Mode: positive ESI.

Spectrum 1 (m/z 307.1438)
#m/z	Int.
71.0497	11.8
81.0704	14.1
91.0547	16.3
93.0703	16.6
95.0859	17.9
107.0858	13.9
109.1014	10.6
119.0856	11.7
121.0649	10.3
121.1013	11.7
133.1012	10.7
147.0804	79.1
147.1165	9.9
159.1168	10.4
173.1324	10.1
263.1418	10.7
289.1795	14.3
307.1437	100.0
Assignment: Tentative composition C19H19N2O2+. The call may need more than this one scan. RT 6.3 min.
Peaks: m/z 307.1437 C19H19N2O2+ (precursor) | m/z 121.0649 C8H9O+ | m/z 119.0856 C9H11+ | m/z 109.1014 C8H13+ | m/z 107.0858 C8H11+ | m/z 95.0859 C7H11+ | m/z 93.0703 C7H9+ | m/z 91.0547 C7H7+ | m/z 81.0704 C6H9+ | m/z 71.0497 C4H7O+

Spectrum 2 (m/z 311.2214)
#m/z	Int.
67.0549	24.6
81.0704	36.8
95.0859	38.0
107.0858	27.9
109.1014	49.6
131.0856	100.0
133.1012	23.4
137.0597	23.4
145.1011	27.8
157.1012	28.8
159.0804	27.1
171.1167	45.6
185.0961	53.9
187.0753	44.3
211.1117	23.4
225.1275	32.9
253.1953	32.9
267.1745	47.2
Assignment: Tentative composition C18H31O4+. RT 6.3 min.
Peaks: m/z 159.0804 C11H11O+ | m/z 137.0597 C8H9O2+ | m/z 109.1014 C8H13+ | m/z 107.0858 C8H11+ | m/z 95.0859 C7H11+ | m/z 81.0704 C6H9+ | m/z 67.0549 C5H7+

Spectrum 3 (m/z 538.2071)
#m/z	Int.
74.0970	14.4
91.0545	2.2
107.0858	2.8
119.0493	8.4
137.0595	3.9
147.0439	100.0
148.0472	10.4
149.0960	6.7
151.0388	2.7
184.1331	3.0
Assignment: Tentative composition C29H32NO9+. This ion alone may not settle the call. RT 6.3 min.
Peaks: m/z 147.0439 C9H7O2+ | m/z 119.0493 C8H7O+

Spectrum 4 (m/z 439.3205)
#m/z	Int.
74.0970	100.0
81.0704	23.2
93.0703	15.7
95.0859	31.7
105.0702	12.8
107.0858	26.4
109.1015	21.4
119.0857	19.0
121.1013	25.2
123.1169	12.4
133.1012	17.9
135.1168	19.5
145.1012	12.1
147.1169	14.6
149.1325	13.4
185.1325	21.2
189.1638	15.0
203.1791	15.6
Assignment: Ion formula C29H43O3+; adduct and structure open. RT 6.3 min.
Peaks: m/z 203.1791 C15H23+ | m/z 189.1638 C14H21+ | m/z 185.1325 C14H17+ | m/z 149.1325 C11H17+ | m/z 123.1169 C9H15+ | m/z 119.0857 C9H11+ | m/z 109.1015 C8H13+ | m/z 107.0858 C8H11+ | m/z 105.0702 C8H9+ | m/z 95.0859 C7H11+ | m/z 93.0703 C7H9+ | m/z 81.0704 C6H9+

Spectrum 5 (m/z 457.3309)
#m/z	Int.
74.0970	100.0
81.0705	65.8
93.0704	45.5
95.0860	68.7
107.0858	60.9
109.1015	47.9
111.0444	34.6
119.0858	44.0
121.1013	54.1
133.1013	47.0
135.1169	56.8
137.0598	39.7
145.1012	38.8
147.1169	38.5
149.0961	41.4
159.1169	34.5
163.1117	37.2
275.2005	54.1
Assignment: Tentative composition C29H45O4+. RT 6.3 min.
Peaks: m/z 275.2005 C18H27O2+ | m/z 163.1117 C11H15O+ | m/z 137.0598 C8H9O2+ | m/z 119.0858 C9H11+ | m/z 111.0444 C6H7O2+ | m/z 109.1015 C8H13+ | m/z 107.0858 C8H11+ | m/z 95.0860 C7H11+ | m/z 93.0704 C7H9+ | m/z 81.0705 C6H9+

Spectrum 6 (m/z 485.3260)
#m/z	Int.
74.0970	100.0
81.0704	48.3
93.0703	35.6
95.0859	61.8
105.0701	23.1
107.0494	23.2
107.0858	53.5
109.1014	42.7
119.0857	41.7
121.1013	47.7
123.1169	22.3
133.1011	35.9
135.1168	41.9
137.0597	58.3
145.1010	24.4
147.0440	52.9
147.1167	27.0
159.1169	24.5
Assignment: Ion formula C30H45O5+; adduct and structure open. RT 6.3 min.
Peaks: m/z 147.0440 C9H7O2+ | m/z 137.0597 C8H9O2+ | m/z 123.1169 C9H15+ | m/z 119.0857 C9H11+ | m/z 109.1014 C8H13+ | m/z 107.0858 C8H11+ | m/z 107.0494 C7H7O+ | m/z 105.0701 C8H9+ | m/z 95.0859 C7H11+ | m/z 93.0703 C7H9+ | m/z 81.0704 C6H9+

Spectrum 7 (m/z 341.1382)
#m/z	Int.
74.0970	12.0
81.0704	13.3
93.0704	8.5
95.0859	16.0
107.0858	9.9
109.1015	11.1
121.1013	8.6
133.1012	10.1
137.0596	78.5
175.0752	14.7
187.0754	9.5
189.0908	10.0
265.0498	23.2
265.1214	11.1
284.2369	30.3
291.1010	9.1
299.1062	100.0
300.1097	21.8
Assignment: Ion formula C20H21O5+; adduct and structure open. Some main peaks are unassigned, so the spectrum may be mixed. RT 6.3 min.

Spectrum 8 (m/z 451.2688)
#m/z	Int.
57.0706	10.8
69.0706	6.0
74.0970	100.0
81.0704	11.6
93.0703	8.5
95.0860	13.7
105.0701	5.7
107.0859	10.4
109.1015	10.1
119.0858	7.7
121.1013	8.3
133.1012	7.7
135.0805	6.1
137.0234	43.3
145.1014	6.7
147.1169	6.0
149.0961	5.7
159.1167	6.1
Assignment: Tentative composition C25H39O7+. Some main peaks are unassigned, so the spectrum may be mixed. RT 6.3 min.

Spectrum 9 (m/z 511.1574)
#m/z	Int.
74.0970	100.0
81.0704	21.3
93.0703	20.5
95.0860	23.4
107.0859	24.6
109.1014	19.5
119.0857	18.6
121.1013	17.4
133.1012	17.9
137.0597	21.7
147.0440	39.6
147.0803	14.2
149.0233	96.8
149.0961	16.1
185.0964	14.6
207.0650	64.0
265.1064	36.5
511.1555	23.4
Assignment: Fragments with one fitting formula: 119.0857 C9H11+, 109.1014 C8H13+, 107.0859 C8H11+, 95.0860 C7H11+, 93.0703 C7H9+. RT 6.3 min.

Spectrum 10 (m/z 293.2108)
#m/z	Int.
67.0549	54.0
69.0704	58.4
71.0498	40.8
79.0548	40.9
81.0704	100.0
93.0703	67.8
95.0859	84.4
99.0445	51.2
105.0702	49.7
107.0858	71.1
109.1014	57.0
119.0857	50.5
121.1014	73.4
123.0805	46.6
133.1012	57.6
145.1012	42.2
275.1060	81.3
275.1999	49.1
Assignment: Ion C18H29O3+, likely [M+H]+ of C18H28O3; structure open. RT 6.3 min.
Peaks: m/z 275.1999 C18H27O2+ | m/z 123.0805 C8H11O+ | m/z 119.0857 C9H11+ | m/z 109.1014 C8H13+ | m/z 107.0858 C8H11+ | m/z 105.0702 C8H9+ | m/z 99.0445 C5H7O2+ | m/z 95.0859 C7H11+ | m/z 93.0703 C7H9+ | m/z 81.0704 C6H9+ | m/z 79.0548 C6H7+ | m/z 71.0498 C4H7O+ | m/z 69.0704 C5H9+ | m/z 67.0549 C5H7+

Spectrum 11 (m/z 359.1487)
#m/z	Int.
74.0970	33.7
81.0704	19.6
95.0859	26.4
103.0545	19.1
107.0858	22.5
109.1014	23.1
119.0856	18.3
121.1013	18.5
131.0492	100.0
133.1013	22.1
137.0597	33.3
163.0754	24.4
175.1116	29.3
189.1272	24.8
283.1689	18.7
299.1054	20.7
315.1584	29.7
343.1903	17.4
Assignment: Ion C20H23O6+, likely [M+H]+ of C20H22O6; structure open. RT 6.4 min.
Peaks: m/z 315.1584 C19H23O4+ | m/z 189.1272 C13H17O+ | m/z 175.1116 C12H15O+ | m/z 163.0754 C10H11O2+ | m/z 137.0597 C8H9O2+ | m/z 131.0492 C9H7O+ | m/z 119.0856 C9H11+ | m/z 109.1014 C8H13+ | m/z 107.0858 C8H11+ | m/z 103.0545 C8H7+ | m/z 95.0859 C7H11+ | m/z 81.0704 C6H9+
Ranked candidates for C20H22O6 [M+H]+: COc1cc(C=CCOC(=O)CCc2ccc(O)c(OC)c2)ccc1O, p=18% | other, p=82%

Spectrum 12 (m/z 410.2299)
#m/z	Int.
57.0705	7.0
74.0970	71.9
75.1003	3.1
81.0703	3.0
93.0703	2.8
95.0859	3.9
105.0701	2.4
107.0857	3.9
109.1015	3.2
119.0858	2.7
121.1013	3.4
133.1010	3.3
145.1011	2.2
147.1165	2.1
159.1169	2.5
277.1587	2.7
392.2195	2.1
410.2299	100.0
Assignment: Tentative composition C23H33NNaO4+. This ion alone may not settle the call. RT 6.4 min.
Peaks: m/z 410.2299 C23H33NNaO4+ (precursor) | m/z 109.1015 C8H13+ | m/z 107.0857 C8H11+ | m/z 95.0859 C7H11+ | m/z 81.0703 C6H9+ | m/z 74.0970 C4H12N+ | m/z 57.0705 C4H9+

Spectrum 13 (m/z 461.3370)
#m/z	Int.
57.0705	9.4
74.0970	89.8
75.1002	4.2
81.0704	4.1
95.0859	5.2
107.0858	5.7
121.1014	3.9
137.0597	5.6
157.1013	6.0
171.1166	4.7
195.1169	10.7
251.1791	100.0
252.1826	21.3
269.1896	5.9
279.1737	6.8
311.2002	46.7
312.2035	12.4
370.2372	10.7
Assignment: Ranked ion formulas (unconfirmed): C27H45N2O4+ (score 0.54, explains 63%). The first would be C27H44N2O4 as [M+H]+. Under C27H45N2O4+: fragments: 269.1896 C19H25O+, 251.1791 C19H23+, 195.1169 C15H15+, 137.0597 C8H9O2+, 107.0858 C8H11+, 95.0859 C7H11+, 81.0704 C6H9+, 74.0970 C4H12N+, 57.0705 C4H9+. RT 6.4 min.

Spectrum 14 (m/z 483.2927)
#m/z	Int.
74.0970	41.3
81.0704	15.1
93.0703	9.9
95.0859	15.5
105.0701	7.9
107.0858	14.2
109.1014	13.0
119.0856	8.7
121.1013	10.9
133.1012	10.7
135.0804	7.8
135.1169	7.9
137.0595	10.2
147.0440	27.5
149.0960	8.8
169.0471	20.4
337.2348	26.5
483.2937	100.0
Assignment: Losses from the precursor: C6H10O4 to 337.2348. Fragments with one fitting formula: 135.0804 C9H11O+, 119.0856 C9H11+, 109.1014 C8H13+, 107.0858 C8H11+, 105.0701 C8H9+, 95.0859 C7H11+, 93.0703 C7H9+, 81.0704 C6H9+. RT 6.4 min.

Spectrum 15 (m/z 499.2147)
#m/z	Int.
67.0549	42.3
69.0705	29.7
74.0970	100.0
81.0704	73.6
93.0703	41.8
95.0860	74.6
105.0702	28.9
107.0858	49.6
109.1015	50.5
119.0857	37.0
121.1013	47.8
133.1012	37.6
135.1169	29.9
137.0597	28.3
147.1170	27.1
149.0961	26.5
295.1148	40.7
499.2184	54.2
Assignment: Fragments with one fitting formula: 119.0857 C9H11+, 109.1015 C8H13+, 107.0858 C8H11+, 105.0702 C8H9+, 95.0860 C7H11+, 93.0703 C7H9+. RT 6.4 min.

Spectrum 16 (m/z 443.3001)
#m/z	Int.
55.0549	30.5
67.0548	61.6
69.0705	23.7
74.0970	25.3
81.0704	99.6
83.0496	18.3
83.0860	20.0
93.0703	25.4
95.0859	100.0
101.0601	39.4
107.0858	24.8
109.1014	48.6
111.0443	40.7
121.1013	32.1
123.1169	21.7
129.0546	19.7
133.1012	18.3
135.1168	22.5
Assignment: Fragments with one fitting formula: 129.0546 C6H9O3+, 123.1169 C9H15+, 111.0443 C6H7O2+, 109.1014 C8H13+, 107.0858 C8H11+, 101.0601 C5H9O2+, 95.0859 C7H11+, 93.0703 C7H9+, 83.0860 C6H11+, 83.0496 C5H7O+, 81.0704 C6H9+. RT 6.4 min.

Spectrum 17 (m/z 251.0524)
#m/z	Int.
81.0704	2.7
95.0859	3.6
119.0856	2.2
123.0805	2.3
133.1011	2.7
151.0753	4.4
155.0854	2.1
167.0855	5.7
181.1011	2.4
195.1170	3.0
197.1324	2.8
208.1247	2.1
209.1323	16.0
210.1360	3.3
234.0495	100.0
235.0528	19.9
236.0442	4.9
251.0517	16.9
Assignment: Tentative composition C10H12NaO6+. RT 6.4 min.
Peaks: m/z 251.0517 C10H12NaO6+ (precursor) | m/z 234.0495 C10H11NaO5+•

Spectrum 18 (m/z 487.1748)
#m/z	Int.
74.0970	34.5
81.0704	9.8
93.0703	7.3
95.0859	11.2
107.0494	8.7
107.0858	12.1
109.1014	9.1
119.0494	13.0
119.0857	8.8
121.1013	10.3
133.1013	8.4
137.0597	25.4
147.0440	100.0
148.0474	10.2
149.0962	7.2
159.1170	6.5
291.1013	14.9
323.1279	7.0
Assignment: Ion C29H27O7+, likely [M+H]+ of C29H26O7; structure open. RT 6.4 min.
Peaks: m/z 323.1279 C20H19O4+ | m/z 291.1013 C19H15O3+ | m/z 147.0440 C9H7O2+ | m/z 137.0597 C8H9O2+ | m/z 119.0857 C9H11+ | m/z 119.0494 C8H7O+ | m/z 109.1014 C8H13+ | m/z 107.0858 C8H11+ | m/z 107.0494 C7H7O+ | m/z 95.0859 C7H11+ | m/z 93.0703 C7H9+ | m/z 81.0704 C6H9+

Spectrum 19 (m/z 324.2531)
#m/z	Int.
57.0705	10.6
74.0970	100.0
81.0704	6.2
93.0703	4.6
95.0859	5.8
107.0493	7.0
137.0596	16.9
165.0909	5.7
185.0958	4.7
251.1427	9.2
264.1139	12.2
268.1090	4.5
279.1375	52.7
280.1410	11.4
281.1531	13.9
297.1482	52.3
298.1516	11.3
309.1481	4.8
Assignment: Tentative composition C19H34NO3+. Some main peaks are unassigned, so the spectrum may be mixed. RT 6.4 min.

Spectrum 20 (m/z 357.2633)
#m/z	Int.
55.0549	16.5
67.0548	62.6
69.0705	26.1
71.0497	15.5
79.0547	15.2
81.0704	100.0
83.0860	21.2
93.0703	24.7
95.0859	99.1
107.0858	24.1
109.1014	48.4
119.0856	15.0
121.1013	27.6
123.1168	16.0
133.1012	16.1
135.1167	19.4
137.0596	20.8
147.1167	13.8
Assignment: Ion C20H37O5+, likely [M+H]+ of C20H36O5; structure open. RT 6.4 min.
Peaks: m/z 137.0596 C8H9O2+ | m/z 123.1168 C9H15+ | m/z 119.0856 C9H11+ | m/z 109.1014 C8H13+ | m/z 107.0858 C8H11+ | m/z 95.0859 C7H11+ | m/z 93.0703 C7H9+ | m/z 83.0860 C6H11+ | m/z 81.0704 C6H9+ | m/z 79.0547 C6H7+ | m/z 71.0497 C4H7O+ | m/z 69.0705 C5H9+ | m/z 67.0548 C5H7+ | m/z 55.0549 C4H7+

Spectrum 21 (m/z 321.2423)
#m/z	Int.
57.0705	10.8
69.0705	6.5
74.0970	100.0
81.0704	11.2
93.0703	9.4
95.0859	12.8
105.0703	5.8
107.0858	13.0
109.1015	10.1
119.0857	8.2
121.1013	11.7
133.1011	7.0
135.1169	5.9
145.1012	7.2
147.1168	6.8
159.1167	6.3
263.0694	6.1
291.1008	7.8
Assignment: Ion C20H33O3+, likely [M+H]+ of C20H32O3; structure open. Some main peaks are unassigned, so the spectrum may be mixed. RT 6.5 min.

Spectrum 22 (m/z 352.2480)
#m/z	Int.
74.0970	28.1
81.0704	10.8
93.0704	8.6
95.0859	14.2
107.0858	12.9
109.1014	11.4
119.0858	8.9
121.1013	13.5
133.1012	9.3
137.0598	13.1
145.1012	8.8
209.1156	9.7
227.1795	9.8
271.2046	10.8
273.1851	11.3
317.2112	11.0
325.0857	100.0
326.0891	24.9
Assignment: Tentative composition C20H34NO4+. RT 6.5 min.

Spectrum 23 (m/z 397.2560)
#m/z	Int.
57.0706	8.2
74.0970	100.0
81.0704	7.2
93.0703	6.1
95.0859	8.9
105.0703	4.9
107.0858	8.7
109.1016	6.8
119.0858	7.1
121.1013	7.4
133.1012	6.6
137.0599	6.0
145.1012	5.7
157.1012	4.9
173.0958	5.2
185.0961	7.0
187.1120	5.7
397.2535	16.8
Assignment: Tentative composition C20H38NaO6+. This ion alone may not settle the call. Some main peaks are unassigned, so the spectrum may be mixed. RT 6.5 min.

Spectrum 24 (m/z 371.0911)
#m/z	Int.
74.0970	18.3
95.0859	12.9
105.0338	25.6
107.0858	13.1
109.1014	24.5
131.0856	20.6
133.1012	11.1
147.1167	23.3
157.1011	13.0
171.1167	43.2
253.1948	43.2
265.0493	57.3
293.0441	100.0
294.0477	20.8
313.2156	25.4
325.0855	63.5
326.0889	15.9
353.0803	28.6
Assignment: Ion formula C23H15O5+; adduct and structure open. RT 6.5 min.

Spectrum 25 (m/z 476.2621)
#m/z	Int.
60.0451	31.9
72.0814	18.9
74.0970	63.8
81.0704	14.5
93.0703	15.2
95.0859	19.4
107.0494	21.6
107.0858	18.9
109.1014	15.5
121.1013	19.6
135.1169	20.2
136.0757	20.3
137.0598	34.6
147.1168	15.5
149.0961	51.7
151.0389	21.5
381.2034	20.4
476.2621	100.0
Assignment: Fragments with one fitting formula: 151.0389 C8H7O3+, 137.0598 C8H9O2+, 136.0757 C8H10NO+, 109.1014 C8H13+, 107.0858 C8H11+, 107.0494 C7H7O+, 95.0859 C7H11+, 93.0703 C7H9+, 81.0704 C6H9+. Often a marker: 136.0757 (tyrosine immonium); isomers are possible. RT 6.5 min.

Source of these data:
Source given for the study: environmental samples
MS platform: Q Exactive HF
Preparation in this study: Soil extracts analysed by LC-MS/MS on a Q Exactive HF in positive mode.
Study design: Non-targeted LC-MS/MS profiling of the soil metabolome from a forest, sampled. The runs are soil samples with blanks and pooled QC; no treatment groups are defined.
Material: forest soil
Method: positive mode LC-MS/MS, Q Exactive HF
Setting: forest
Dataset: Tuebingen Forest Soil Meta-Metabolome
MassIVE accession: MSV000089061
